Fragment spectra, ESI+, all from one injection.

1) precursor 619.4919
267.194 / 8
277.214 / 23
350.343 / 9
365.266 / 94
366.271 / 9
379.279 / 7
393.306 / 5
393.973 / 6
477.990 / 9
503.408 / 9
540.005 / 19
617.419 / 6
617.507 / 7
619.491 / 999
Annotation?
Best ion formula, uncertain: C36H68NaO6+. RT 8.5 min.
Fragment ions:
  267.194: C16H27O3+
  365.266: C20H38NaO4+
  503.408: C30H56NaO4+
  619.491: precursor

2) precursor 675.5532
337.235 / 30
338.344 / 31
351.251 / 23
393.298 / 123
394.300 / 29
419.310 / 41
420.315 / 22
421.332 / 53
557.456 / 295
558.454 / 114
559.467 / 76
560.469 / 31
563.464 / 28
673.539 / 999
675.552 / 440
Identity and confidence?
Best ion formula, uncertain: C42H75O6+. A better scan would help confirm this. RT 8.5 min.

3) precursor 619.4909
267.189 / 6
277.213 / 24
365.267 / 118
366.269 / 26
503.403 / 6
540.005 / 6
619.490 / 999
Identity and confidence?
Best ion formula, uncertain: C36H68NaO6+. RT 8.5 min.
Fragment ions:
  277.213: C16H30NaO2+
  619.490: precursor

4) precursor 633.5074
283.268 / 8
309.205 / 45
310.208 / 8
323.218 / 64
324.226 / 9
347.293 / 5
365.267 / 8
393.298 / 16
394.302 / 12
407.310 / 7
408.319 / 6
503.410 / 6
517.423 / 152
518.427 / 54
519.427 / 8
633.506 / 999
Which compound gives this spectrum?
Best ion formula, uncertain: C37H70NaO6+. A better scan would help confirm this. RT 8.5 min.
Fragment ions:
  323.218: C17H32NaO4+
  365.267: C22H37O4+
  517.423: C31H58NaO4+
  633.506: precursor

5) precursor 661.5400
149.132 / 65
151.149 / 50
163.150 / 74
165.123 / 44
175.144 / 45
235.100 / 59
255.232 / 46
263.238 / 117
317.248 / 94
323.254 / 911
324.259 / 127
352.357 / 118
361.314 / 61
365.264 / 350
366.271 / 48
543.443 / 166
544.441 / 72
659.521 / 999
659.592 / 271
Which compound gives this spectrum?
Best ion formula, uncertain: C39H74NaO6+. A better scan would help confirm this. RT 8.6 min.

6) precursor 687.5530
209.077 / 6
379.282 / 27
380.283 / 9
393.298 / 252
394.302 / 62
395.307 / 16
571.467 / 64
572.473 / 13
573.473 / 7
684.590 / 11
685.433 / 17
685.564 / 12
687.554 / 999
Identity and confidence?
Best ion formula, uncertain: C41H76NaO6+. This ion alone may not settle the call. RT 8.6 min.
Fragment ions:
  571.467: C35H64NaO4+
  687.554: precursor

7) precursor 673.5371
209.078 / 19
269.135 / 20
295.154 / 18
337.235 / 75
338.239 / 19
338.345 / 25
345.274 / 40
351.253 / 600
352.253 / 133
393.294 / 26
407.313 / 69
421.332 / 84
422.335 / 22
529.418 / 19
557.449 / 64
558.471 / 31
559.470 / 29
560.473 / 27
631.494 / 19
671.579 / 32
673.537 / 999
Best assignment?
Best ion formula, uncertain: C40H74NaO6+. A better scan would help confirm this. RT 8.6 min.
Fragment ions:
  345.274: C21H38NaO2+
  351.253: C21H35O4+
  421.332: C26H45O4+
  673.537: precursor

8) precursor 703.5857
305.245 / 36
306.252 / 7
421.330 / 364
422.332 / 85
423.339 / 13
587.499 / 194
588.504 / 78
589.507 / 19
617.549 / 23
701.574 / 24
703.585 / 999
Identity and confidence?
Best ion formula, uncertain: C42H80NaO6+. A better scan would help confirm this. RT 8.7 min.
Fragment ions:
  305.245: C18H34NaO2+
  421.330: C26H45O4+
  587.499: C36H68NaO4+
  703.585: precursor

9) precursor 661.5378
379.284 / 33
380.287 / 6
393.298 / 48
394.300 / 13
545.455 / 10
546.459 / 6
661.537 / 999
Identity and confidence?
Best ion formula, uncertain: C39H74NaO6+. RT 8.8 min.
Fragment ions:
  379.284: C23H39O4+
  545.455: C33H62NaO4+
  661.537: precursor

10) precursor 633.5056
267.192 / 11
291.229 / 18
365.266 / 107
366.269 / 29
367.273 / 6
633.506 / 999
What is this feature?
Best ion formula, uncertain: C37H70NaO6+. RT 8.9 min.
Fragment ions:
  267.192: C14H28NaO3+
  291.229: C17H32NaO2+
  633.506: precursor

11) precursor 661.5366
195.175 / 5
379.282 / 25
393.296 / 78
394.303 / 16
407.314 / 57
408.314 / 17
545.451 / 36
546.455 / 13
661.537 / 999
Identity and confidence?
Best ion formula, uncertain: C39H74NaO6+. RT 8.9 min.
Fragment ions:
  195.175: C13H23O+
  379.282: C21H40NaO4+
  393.296: C22H42NaO4+
  545.451: C33H62NaO4+
  661.537: precursor

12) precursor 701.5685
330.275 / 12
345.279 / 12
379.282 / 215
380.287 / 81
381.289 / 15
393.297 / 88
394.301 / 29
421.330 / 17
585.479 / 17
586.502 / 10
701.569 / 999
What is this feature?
Best ion formula, uncertain: C44H77O6+. A better scan would help confirm this. RT 8.9 min.
Fragment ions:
  345.279: C23H37O2+
  379.282: C23H39O4+
  393.297: C24H41O4+
  421.330: C26H45O4+
  701.569: precursor

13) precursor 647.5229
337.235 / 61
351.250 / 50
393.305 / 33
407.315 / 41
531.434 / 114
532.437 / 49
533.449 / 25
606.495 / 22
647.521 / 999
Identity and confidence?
Best ion formula, uncertain: C38H72NaO6+. A better scan would help confirm this. RT 9.0 min.

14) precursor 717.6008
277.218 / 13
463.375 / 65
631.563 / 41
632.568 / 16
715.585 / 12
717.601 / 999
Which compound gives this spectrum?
Best ion formula, uncertain: C43H82NaO6+. RT 9.0 min.

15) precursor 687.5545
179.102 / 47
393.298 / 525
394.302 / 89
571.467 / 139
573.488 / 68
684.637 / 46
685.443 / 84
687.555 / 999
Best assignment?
Best ion formula, uncertain: C41H76NaO6+. RT 9.0 min.
Fragment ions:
  571.467: C35H64NaO4+
  573.488: C37H65O4+
  687.555: precursor

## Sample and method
Acquired on: maXis
Preparation in this study: Chemically synthesized acyl ester mixtures; LC-MS/MS on Bruker maXis HD Q-ToF, Kinetex polar C18 column, water/acetonitrile with 0.1% formic acid gradient, positive mode.
Material: synthetic acyl ester mixture with fatty acid C6:0
Run type: standard
Method: LC-MS/MS, maXis Q-ToF, positive mode
Title: Synthetic mixtures of acyl esters
